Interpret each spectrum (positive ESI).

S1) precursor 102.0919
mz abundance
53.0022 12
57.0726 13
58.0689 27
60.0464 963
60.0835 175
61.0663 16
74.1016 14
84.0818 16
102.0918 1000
Ion formula probably C5H12NO+. It comes off at 2.2 min.

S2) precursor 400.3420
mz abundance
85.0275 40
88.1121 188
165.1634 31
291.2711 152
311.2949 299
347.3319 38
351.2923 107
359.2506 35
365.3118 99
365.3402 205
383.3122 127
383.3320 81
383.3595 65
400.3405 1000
Composition C23H46NO4+; not identified further. It comes off at 3.1 min.

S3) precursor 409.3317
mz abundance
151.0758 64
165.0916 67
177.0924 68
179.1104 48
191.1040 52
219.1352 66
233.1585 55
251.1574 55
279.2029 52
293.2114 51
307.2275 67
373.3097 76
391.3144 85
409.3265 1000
Neutral losses: 2 H2O to 373.3097. By mass alone: 165.0916 C10H13O2+. No confident formula. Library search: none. It comes off at 2.0 min.

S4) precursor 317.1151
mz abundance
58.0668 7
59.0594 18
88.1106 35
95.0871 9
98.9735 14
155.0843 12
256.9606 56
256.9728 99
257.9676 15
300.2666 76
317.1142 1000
Ion formula probably C16H22KO4+. Another ion of the same compound would help confirm this. It comes off at 3.1 min.

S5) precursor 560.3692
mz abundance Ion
88.1099 11
104.1027 16
146.9777 6
239.2114 15
355.3142 23
419.3616 29
501.2964 269 C24H47NaO7P+ loss of C3H9N
501.3271 24
525.3606 11
543.3091 6
558.5977 34
560.3699 1000 precursor
A weak lead: LPC 19:0, C27H56NO7P, [M+Na]+. It comes off at 3.0 min.

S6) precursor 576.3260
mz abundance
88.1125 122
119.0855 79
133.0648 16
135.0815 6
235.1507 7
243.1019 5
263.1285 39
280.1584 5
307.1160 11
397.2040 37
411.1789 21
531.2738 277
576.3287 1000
By mass alone: 119.0855 C9H11+, 88.1125 C5H14N+. No confident formula. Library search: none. It comes off at 2.2 min.

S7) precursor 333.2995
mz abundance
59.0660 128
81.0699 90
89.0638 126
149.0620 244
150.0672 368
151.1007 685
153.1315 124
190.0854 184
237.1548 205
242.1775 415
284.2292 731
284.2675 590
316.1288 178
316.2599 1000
Ion formula probably C19H41O4+. This scan alone may not settle the call. It comes off at 2.3 min.

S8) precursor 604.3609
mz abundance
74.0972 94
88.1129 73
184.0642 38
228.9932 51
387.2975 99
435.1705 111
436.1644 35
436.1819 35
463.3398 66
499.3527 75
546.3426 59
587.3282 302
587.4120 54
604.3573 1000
Neutral losses: C2H8NO4P to 463.3398. By mass alone: 88.1129 C5H14N+, 74.0972 C4H12N+. No confident formula. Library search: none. It comes off at 3.0 min.

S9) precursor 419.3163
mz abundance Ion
59.0653 237
71.0901 220
85.1047 175
121.0242 52
127.1480 214 C9H19+
149.0230 1000 C8H5O3+
198.1165 67
293.1772 365
401.3362 190
Ion formula probably C26H43O4+. This spectrum alone may not be enough to confirm it. It comes off at 3.0 min.
Ranked candidates for C26H42O4 [M+H]+: Diisononyl phthalate, CC(C)CCCCCCOC(=O)c1ccccc1C(=O)OCCCCCCC(C)C (0.19); Maxacalcitol, C=C1C(=CC=C2CCCC3(C)C2CCC3C(C)OCCC(C)(C)O)CC(O)CC1O (0.15); Bis(3,5,5-trimethylhexyl) phthalate, CC(CCOC(=O)c1ccccc1C(=O)OCCC(C)CC(C)(C)C)CC(C)(C)C (0.06); Dinonyl phthalate, CCCCCCCCCOC(=O)c1ccccc1C(=O)OCCCCCCCCC (0.04); none of these (0.56)

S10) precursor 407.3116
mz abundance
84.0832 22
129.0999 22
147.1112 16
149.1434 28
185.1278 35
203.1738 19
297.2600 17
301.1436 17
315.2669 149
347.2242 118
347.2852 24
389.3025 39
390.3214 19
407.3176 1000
No confident formula. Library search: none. It comes off at 2.8 min.

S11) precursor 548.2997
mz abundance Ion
119.0857 245 C9H11+
133.0649 55 C9H9O+
235.1499 17
243.1018 14
263.1271 97 C15H19O4+
279.1223 17
307.1182 46 C16H19O6+
397.2015 105 C24H29O5+ loss of C9H13NO
411.1814 57 C24H27O6+ loss of C9H15N
489.2872 20
507.2045 17
531.2756 1000 C33H39O6+ loss of NH3
548.3012 267 precursor
Likely formula C33H38O6 ([M+NH4]+, ion C33H42NO6+). It comes off at 2.3 min.

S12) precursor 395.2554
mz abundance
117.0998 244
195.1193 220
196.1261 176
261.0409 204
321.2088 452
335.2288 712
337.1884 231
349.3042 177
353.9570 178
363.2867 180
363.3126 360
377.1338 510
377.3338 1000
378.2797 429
No confident formula. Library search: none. It comes off at 3.0 min.

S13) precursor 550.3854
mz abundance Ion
104.1048 12
119.0856 22 C9H11+
124.9997 11
184.0727 303 C5H15NO4P+
237.1618 7
309.1419 6
367.3400 6
399.2063 11
413.1989 7
490.2849 7
491.2939 15
532.3808 34
533.2850 129
550.3854 1000 precursor
Likely the lipid LPC 20:1 (C28H56NO7P, [M+H]+). It comes off at 2.4 min.

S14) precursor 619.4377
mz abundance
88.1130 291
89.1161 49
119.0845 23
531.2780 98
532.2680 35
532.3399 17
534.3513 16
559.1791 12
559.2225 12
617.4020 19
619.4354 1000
Ion formula probably C31H64NaO10+. Another ion of the same compound would help confirm this. It comes off at 2.0 min.

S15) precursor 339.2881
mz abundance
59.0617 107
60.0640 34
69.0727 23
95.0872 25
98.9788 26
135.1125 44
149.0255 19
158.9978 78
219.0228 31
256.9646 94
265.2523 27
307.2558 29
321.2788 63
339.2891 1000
Ion formula probably C21H39O3+. Another ion of the same compound would help confirm this. It comes off at 2.8 min.

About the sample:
Organism or sample type: Mus musculus
Material: tibialis anterior skeletal muscle
Method: positive mode
Health: muscular dystrophy model
Genotype: mdx/mTR mutant
Title: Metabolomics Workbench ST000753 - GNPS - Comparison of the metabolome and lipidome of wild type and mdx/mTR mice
